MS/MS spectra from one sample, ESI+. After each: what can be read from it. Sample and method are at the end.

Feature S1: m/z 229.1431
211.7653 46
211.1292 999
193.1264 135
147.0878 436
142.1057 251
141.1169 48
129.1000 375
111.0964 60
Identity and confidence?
Best ion formula, uncertain: C12H21O4+. This scan alone may not settle the call. Much of the strong signal is not assigned to this ion. It comes off at 235 s.

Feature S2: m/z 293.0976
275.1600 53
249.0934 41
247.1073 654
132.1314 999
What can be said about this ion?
Likely metal adduct ion. This scan alone may not settle the call. It comes off at 236 s.

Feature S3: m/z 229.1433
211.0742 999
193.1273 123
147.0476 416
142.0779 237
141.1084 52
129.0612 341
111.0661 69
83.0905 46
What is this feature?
Best ion formula, uncertain: C12H21O4+. This scan alone may not settle the call. Much of the strong signal is not assigned to this ion. It comes off at 236 s.

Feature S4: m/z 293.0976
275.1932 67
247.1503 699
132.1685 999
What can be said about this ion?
Likely metal adduct ion. This scan alone may not settle the call. It comes off at 237 s.

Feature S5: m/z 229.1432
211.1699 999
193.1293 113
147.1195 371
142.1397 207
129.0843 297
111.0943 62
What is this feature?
Best ion formula, uncertain: C12H21O4+. This scan alone may not settle the call. Much of the strong signal is not assigned to this ion. It comes off at 237 s.

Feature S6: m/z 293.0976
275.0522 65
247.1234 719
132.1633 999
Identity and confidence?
Best ion formula, uncertain: C10H17N2O8+. This ion alone may not settle the call. Much of the strong signal is not assigned to this ion. It comes off at 238 s.

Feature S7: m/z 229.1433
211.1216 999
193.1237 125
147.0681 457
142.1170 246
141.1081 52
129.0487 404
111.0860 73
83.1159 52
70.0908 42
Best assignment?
The ion is C12H21O4+. This scan alone may not settle the call. Much of the strong signal is not assigned to this ion. It comes off at 238 s.

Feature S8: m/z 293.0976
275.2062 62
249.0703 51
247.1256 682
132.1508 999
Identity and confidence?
Best ion formula, uncertain: C10H17N2O8+. This ion alone may not settle the call. Much of the strong signal is not assigned to this ion. It comes off at 239 s.

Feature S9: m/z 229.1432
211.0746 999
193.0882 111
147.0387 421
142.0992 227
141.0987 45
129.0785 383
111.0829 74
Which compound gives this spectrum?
The ion is C12H21O4+. This scan alone may not settle the call. Much of the strong signal is not assigned to this ion. It comes off at 239 s.

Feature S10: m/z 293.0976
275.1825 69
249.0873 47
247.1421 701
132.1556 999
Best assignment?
Best ion formula, uncertain: C10H17N2O8+. This ion alone may not settle the call. Much of the strong signal is not assigned to this ion. It comes off at 241 s.

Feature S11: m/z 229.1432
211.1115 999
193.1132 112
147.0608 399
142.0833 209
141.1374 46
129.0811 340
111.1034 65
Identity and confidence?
The ion is C12H21O4+. This scan alone may not settle the call. Much of the strong signal is not assigned to this ion. It comes off at 241 s.

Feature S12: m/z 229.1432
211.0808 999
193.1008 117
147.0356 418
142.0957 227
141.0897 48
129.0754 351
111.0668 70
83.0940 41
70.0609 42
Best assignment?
The ion is C12H21O4+. This scan alone may not settle the call. Much of the strong signal is not assigned to this ion. It comes off at 242 s.

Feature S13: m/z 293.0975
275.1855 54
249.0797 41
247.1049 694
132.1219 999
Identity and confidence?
Best ion formula, uncertain: C10H17N2O8+. This ion alone may not settle the call. Much of the strong signal is not assigned to this ion. It comes off at 242 s.

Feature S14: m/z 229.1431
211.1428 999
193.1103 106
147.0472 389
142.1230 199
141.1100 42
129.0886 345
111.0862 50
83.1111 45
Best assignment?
Best ion formula, uncertain: C12H21O4+. This scan alone may not settle the call. Much of the strong signal is not assigned to this ion. It comes off at 243 s.

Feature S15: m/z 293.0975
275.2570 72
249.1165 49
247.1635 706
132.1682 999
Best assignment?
Best ion formula, uncertain: C10H17N2O8+. This ion alone may not settle the call. Much of the strong signal is not assigned to this ion. It comes off at 243 s.

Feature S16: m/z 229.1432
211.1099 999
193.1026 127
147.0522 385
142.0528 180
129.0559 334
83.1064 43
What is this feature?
Best ion formula, uncertain: C12H21O4+. This scan alone may not settle the call. Much of the strong signal is not assigned to this ion. It comes off at 244 s.

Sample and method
Organism or sample type: Homo sapiens
Instrument: LTQ Orbitrap Velos (Thermo Scientific)
This injection: material: maternal plasma
Dataset: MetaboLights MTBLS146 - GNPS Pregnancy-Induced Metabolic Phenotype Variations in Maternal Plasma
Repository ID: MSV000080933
